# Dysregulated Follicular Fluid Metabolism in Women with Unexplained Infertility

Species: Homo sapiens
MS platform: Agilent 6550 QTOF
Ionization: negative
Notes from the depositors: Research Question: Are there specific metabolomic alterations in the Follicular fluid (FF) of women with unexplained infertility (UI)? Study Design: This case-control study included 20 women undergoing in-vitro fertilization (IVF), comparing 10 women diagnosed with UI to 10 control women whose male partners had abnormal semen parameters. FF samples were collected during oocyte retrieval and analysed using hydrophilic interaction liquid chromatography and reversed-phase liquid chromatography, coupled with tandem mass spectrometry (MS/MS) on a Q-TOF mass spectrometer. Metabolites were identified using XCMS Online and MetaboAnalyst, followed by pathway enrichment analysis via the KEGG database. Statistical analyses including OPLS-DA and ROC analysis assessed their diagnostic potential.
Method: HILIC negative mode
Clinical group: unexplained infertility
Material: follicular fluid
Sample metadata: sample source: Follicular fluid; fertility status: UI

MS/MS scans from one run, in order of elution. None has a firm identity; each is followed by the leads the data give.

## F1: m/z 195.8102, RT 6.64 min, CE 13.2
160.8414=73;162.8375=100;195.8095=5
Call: Reads as inorganic or metal-containing ion.

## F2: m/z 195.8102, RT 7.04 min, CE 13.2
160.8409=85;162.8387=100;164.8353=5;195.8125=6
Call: Reads as inorganic or metal-containing ion.

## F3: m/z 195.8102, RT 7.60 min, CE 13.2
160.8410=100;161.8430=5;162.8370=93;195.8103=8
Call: Reads as inorganic or metal-containing ion.

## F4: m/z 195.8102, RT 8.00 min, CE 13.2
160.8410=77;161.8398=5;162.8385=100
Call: Reads as inorganic or metal-containing ion.

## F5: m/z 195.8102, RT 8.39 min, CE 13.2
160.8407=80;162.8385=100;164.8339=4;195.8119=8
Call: Reads as inorganic or metal-containing ion.

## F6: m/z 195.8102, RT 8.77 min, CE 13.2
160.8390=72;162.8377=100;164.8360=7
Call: Reads as inorganic or metal-containing ion.

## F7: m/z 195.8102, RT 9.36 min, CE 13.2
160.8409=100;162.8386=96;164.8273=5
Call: Reads as inorganic or metal-containing ion.

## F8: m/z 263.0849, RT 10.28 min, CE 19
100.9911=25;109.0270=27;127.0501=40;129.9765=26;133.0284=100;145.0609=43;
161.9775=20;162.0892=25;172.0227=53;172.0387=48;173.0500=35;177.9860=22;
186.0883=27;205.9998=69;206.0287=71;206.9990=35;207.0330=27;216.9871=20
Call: Precursor loses C3H9NO2 to 172.0227. Fragments with one fitting formula: 127.0501 C5H7N2O2-.

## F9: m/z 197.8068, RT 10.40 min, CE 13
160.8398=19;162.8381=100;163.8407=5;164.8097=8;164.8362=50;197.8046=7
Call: Reads as inorganic or metal-containing ion.

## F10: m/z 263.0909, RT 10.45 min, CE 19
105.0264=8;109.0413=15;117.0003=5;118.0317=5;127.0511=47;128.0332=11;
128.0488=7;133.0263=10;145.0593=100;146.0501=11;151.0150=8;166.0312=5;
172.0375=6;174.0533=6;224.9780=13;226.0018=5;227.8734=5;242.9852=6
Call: Tentative composition C14H15O5-. Some main peaks are unassigned, so the spectrum may be mixed.

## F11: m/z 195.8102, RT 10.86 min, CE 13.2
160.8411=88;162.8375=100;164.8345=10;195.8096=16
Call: Reads as inorganic or metal-containing ion.

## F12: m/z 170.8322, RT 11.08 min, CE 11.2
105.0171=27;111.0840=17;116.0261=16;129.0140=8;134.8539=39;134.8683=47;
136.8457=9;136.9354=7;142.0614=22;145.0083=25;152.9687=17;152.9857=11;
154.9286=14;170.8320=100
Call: Reads as inorganic or metal-containing ion. A better scan would help confirm this.

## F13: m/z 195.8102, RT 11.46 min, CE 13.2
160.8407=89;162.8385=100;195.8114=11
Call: Reads as inorganic or metal-containing ion.

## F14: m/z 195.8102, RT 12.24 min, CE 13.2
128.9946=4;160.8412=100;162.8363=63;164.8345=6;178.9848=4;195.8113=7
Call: Reads as inorganic or metal-containing ion.

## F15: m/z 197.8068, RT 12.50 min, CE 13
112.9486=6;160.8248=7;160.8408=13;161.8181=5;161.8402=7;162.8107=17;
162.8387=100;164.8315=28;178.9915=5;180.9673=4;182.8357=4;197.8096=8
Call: Reads as inorganic or metal-containing ion.
